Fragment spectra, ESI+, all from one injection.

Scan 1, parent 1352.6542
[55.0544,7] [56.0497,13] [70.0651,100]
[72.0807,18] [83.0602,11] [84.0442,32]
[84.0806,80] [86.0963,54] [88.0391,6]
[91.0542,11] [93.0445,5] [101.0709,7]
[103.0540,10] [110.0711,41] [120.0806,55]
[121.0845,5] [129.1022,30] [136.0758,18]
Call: Small ions: 120.0806 C8H10N+, 110.0711 C5H8N3+, 86.0963 C5H12N+, 84.0806 C5H10N+, 70.0651 C4H8N+. Commonly read as 120.0806 (phenylalanine immonium), 110.0711 (histidine immonium), 86.0963 (leucine or isoleucine immonium), though other structures fit. RT = 294 s

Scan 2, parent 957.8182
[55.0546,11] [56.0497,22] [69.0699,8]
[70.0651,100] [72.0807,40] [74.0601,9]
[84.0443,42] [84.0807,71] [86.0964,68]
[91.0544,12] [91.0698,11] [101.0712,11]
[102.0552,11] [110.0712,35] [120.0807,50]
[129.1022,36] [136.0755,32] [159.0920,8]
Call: Small ions: 120.0807 C8H10N+, 86.0964 C5H12N+, 84.0807 C5H10N+, 84.0443 C4H6NO+, 70.0651 C4H8N+. Commonly read as 120.0807 (phenylalanine immonium), 86.0964 (leucine or isoleucine immonium), 84.0807 (lysine or pipecolate immonium), though other structures fit. RT = 299 s

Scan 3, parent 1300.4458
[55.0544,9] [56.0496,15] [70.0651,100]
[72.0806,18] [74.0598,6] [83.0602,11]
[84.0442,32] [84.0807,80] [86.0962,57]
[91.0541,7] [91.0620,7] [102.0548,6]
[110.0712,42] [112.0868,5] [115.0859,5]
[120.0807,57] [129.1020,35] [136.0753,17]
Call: Small ions: 120.0807 C8H10N+, 110.0712 C5H8N3+, 86.0962 C5H12N+, 84.0807 C5H10N+, 70.0651 C4H8N+. Commonly read as 120.0807 (phenylalanine immonium), 110.0712 (histidine immonium), 86.0962 (leucine or isoleucine immonium), though other structures fit. RT = 292 s

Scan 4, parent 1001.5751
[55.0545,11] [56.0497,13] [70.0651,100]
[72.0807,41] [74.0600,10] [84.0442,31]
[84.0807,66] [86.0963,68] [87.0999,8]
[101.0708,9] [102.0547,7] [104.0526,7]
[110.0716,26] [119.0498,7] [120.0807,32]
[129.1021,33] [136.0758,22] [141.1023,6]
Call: Small ions: 129.1021 C6H13N2O+, 86.0963 C5H12N+, 84.0807 C5H10N+, 72.0807 C4H10N+, 70.0651 C4H8N+. Commonly read as 86.0963 (leucine or isoleucine immonium), 84.0807 (lysine or pipecolate immonium), 70.0651 (proline immonium), though other structures fit. RT = 301 s

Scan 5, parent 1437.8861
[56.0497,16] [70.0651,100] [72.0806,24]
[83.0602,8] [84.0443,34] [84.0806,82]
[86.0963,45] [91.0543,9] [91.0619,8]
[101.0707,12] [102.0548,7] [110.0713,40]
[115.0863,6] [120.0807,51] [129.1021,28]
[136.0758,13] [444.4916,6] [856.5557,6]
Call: Small ions: 120.0807 C8H10N+, 110.0713 C5H8N3+, 86.0963 C5H12N+, 84.0806 C5H10N+, 70.0651 C4H8N+. Commonly read as 120.0807 (phenylalanine immonium), 110.0713 (histidine immonium), 86.0963 (leucine or isoleucine immonium), though other structures fit. RT = 298 s

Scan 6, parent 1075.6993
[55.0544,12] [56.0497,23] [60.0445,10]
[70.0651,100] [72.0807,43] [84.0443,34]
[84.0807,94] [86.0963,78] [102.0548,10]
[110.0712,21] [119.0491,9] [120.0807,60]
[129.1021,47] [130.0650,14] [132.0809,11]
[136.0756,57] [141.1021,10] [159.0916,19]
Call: Small ions: 136.0756 C8H10NO+, 120.0807 C8H10N+, 86.0963 C5H12N+, 84.0807 C5H10N+, 70.0651 C4H8N+. Commonly read as 136.0756 (tyrosine immonium), 120.0807 (phenylalanine immonium), 86.0963 (leucine or isoleucine immonium), though other structures fit. RT = 297 s

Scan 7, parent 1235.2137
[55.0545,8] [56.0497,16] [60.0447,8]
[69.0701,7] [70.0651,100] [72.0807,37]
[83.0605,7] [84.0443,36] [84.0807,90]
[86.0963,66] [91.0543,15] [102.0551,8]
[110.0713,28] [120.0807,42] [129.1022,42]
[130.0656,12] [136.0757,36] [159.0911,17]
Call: Small ions: 129.1022 C6H13N2O+, 120.0807 C8H10N+, 86.0963 C5H12N+, 84.0807 C5H10N+, 70.0651 C4H8N+. Commonly read as 120.0807 (phenylalanine immonium), 86.0963 (leucine or isoleucine immonium), 84.0807 (lysine or pipecolate immonium), though other structures fit. RT = 300 s

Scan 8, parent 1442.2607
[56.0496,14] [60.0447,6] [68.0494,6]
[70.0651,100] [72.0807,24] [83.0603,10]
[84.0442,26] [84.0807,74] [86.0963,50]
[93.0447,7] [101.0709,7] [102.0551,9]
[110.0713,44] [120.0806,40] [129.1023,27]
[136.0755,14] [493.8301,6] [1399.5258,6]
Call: Small ions: 120.0806 C8H10N+, 110.0713 C5H8N3+, 86.0963 C5H12N+, 84.0807 C5H10N+, 70.0651 C4H8N+. Commonly read as 120.0806 (phenylalanine immonium), 110.0713 (histidine immonium), 86.0963 (leucine or isoleucine immonium), though other structures fit. RT = 296 s

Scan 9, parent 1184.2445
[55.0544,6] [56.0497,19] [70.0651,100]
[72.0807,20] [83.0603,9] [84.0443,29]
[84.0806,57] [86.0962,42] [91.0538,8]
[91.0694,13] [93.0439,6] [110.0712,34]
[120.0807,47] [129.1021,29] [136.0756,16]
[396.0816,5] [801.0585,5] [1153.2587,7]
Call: Small ions: 120.0807 C8H10N+, 110.0712 C5H8N3+, 86.0962 C5H12N+, 84.0806 C5H10N+, 70.0651 C4H8N+. Commonly read as 120.0807 (phenylalanine immonium), 110.0712 (histidine immonium), 86.0962 (leucine or isoleucine immonium), though other structures fit. RT = 294 s

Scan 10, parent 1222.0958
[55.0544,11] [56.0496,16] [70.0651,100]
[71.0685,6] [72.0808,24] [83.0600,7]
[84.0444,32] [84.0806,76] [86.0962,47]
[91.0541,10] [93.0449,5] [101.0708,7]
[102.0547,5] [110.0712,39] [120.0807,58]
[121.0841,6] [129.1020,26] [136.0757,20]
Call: Small ions: 120.0807 C8H10N+, 110.0712 C5H8N3+, 86.0962 C5H12N+, 84.0806 C5H10N+, 70.0651 C4H8N+. Commonly read as 120.0807 (phenylalanine immonium), 110.0712 (histidine immonium), 86.0962 (leucine or isoleucine immonium), though other structures fit. RT = 295 s

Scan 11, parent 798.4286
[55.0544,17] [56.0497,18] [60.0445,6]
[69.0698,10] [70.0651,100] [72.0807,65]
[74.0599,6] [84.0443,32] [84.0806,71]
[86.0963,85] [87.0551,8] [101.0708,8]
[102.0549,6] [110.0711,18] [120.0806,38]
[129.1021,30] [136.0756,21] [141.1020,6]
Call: Small ions: 120.0806 C8H10N+, 86.0963 C5H12N+, 84.0806 C5H10N+, 72.0807 C4H10N+, 70.0651 C4H8N+. Commonly read as 120.0806 (phenylalanine immonium), 86.0963 (leucine or isoleucine immonium), 84.0806 (lysine or pipecolate immonium), though other structures fit. RT = 294 s

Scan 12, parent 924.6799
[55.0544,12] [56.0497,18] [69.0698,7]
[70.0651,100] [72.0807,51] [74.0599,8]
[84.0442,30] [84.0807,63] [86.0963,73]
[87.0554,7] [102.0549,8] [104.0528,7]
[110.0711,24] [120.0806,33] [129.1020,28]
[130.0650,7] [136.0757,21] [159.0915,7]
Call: Small ions: 120.0806 C8H10N+, 86.0963 C5H12N+, 84.0807 C5H10N+, 72.0807 C4H10N+, 70.0651 C4H8N+. Commonly read as 120.0806 (phenylalanine immonium), 86.0963 (leucine or isoleucine immonium), 84.0807 (lysine or pipecolate immonium), though other structures fit. RT = 298 s

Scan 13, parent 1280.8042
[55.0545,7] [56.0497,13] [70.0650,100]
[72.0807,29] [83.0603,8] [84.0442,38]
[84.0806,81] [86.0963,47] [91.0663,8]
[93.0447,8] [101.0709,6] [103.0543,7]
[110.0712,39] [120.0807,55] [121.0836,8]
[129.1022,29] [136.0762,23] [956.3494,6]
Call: Small ions: 120.0807 C8H10N+, 110.0712 C5H8N3+, 86.0963 C5H12N+, 84.0806 C5H10N+, 70.0650 C4H8N+. Commonly read as 120.0807 (phenylalanine immonium), 110.0712 (histidine immonium), 86.0963 (leucine or isoleucine immonium), though other structures fit. RT = 295 s

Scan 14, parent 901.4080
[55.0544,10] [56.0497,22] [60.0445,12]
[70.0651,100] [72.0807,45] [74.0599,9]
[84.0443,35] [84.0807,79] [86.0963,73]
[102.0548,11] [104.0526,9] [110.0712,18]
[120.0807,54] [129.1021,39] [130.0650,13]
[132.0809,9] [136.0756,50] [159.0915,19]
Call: Small ions: 136.0756 C8H10NO+, 120.0807 C8H10N+, 86.0963 C5H12N+, 84.0807 C5H10N+, 70.0651 C4H8N+. Commonly read as 136.0756 (tyrosine immonium), 120.0807 (phenylalanine immonium), 86.0963 (leucine or isoleucine immonium), though other structures fit. RT = 300 s

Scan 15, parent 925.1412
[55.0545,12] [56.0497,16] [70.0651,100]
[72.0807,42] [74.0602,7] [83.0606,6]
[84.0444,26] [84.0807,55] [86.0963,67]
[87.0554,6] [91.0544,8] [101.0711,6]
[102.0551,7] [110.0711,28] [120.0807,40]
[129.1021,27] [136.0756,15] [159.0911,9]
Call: Small ions: 120.0807 C8H10N+, 86.0963 C5H12N+, 84.0807 C5H10N+, 72.0807 C4H10N+, 70.0651 C4H8N+. Commonly read as 120.0807 (phenylalanine immonium), 86.0963 (leucine or isoleucine immonium), 84.0807 (lysine or pipecolate immonium), though other structures fit. RT = 297 s

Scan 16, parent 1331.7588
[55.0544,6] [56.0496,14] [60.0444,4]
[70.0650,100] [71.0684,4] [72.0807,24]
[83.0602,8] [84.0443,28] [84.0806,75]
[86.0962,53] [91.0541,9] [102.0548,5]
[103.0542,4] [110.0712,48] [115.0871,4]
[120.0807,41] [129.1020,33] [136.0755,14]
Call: Small ions: 120.0807 C8H10N+, 110.0712 C5H8N3+, 86.0962 C5H12N+, 84.0806 C5H10N+, 70.0650 C4H8N+. Commonly read as 120.0807 (phenylalanine immonium), 110.0712 (histidine immonium), 86.0962 (leucine or isoleucine immonium), though other structures fit. RT = 291 s

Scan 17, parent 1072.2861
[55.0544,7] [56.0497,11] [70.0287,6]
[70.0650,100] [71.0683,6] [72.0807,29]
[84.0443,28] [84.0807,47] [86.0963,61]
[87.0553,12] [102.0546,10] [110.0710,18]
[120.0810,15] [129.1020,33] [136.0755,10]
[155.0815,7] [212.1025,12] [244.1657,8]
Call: Small ions: 129.1020 C6H13N2O+, 86.0963 C5H12N+, 84.0807 C5H10N+, 72.0807 C4H10N+, 70.0650 C4H8N+. Commonly read as 84.0807 (lysine or pipecolate immonium), 70.0650 (proline immonium), though other structures fit. RT = 290 s

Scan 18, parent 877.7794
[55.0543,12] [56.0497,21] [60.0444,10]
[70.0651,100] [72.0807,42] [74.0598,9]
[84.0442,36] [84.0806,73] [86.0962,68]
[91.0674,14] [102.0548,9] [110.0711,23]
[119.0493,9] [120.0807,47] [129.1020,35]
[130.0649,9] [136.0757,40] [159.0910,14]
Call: Small ions: 120.0807 C8H10N+, 86.0962 C5H12N+, 84.0806 C5H10N+, 72.0807 C4H10N+, 70.0651 C4H8N+. Commonly read as 120.0807 (phenylalanine immonium), 86.0962 (leucine or isoleucine immonium), 84.0806 (lysine or pipecolate immonium), though other structures fit. RT = 302 s

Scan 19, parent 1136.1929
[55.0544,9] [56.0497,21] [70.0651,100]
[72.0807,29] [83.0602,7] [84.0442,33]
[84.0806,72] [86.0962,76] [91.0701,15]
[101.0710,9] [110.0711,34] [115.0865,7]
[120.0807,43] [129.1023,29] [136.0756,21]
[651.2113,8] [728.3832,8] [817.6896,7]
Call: Small ions: 120.0807 C8H10N+, 110.0711 C5H8N3+, 86.0962 C5H12N+, 84.0806 C5H10N+, 70.0651 C4H8N+. Commonly read as 120.0807 (phenylalanine immonium), 110.0711 (histidine immonium), 86.0962 (leucine or isoleucine immonium), though other structures fit. RT = 302 s

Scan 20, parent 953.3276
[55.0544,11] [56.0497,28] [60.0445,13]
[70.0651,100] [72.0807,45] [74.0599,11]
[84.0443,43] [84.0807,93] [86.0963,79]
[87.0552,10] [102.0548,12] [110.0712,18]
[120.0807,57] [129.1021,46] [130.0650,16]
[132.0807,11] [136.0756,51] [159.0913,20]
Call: Small ions: 136.0756 C8H10NO+, 120.0807 C8H10N+, 86.0963 C5H12N+, 84.0807 C5H10N+, 70.0651 C4H8N+. Commonly read as 136.0756 (tyrosine immonium), 120.0807 (phenylalanine immonium), 86.0963 (leucine or isoleucine immonium), though other structures fit. RT = 298 s

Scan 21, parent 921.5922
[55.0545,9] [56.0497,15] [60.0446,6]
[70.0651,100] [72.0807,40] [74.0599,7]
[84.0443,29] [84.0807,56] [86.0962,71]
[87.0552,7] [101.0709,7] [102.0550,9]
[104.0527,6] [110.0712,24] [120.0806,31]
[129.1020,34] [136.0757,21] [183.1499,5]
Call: Small ions: 129.1020 C6H13N2O+, 86.0962 C5H12N+, 84.0807 C5H10N+, 72.0807 C4H10N+, 70.0651 C4H8N+. Commonly read as 86.0962 (leucine or isoleucine immonium), 84.0807 (lysine or pipecolate immonium), 70.0651 (proline immonium), though other structures fit. RT = 300 s

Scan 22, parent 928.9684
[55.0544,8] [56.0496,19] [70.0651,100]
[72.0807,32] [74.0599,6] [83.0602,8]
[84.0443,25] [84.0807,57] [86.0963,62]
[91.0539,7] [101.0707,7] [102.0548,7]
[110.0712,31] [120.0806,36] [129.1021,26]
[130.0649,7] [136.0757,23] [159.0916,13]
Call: Small ions: 120.0806 C8H10N+, 86.0963 C5H12N+, 84.0807 C5H10N+, 72.0807 C4H10N+, 70.0651 C4H8N+. Commonly read as 120.0806 (phenylalanine immonium), 86.0963 (leucine or isoleucine immonium), 84.0807 (lysine or pipecolate immonium), though other structures fit. RT = 302 s

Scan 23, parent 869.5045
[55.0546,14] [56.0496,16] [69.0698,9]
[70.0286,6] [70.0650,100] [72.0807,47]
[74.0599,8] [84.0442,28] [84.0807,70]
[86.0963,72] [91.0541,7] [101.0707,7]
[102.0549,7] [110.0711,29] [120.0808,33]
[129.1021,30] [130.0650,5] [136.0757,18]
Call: Small ions: 120.0808 C8H10N+, 86.0963 C5H12N+, 84.0807 C5H10N+, 72.0807 C4H10N+, 70.0650 C4H8N+. Commonly read as 120.0808 (phenylalanine immonium), 86.0963 (leucine or isoleucine immonium), 84.0807 (lysine or pipecolate immonium), though other structures fit. RT = 295 s

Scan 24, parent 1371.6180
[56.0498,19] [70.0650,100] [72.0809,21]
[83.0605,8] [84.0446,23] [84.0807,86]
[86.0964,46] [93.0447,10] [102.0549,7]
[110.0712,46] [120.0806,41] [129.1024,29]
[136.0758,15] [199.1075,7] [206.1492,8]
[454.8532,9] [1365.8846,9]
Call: Small ions: 120.0806 C8H10N+, 110.0712 C5H8N3+, 86.0964 C5H12N+, 84.0807 C5H10N+, 70.0650 C4H8N+. Commonly read as 120.0806 (phenylalanine immonium), 110.0712 (histidine immonium), 86.0964 (leucine or isoleucine immonium), though other structures fit. RT = 293 s

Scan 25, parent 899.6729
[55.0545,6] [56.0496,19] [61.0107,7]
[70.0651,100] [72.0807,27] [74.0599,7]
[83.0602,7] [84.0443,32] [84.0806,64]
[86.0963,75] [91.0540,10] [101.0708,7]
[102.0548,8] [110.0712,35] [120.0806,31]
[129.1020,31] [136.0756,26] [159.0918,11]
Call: Small ions: 110.0712 C5H8N3+, 86.0963 C5H12N+, 84.0806 C5H10N+, 84.0443 C4H6NO+, 70.0651 C4H8N+. Commonly read as 110.0712 (histidine immonium), 86.0963 (leucine or isoleucine immonium), 84.0806 (lysine or pipecolate immonium), though other structures fit. RT = 302 s

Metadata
Sample origin: Mus musculus
Acquired on: Q Exactive
Study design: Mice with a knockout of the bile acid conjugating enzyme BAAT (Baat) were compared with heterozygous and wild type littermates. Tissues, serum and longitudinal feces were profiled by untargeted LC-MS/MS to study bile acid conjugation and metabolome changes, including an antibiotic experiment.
Material: ileum
Extract: 70% methanol
Title: BAAT knockout mouse metabolome
Tags: Mouse, bile acid, BAAT
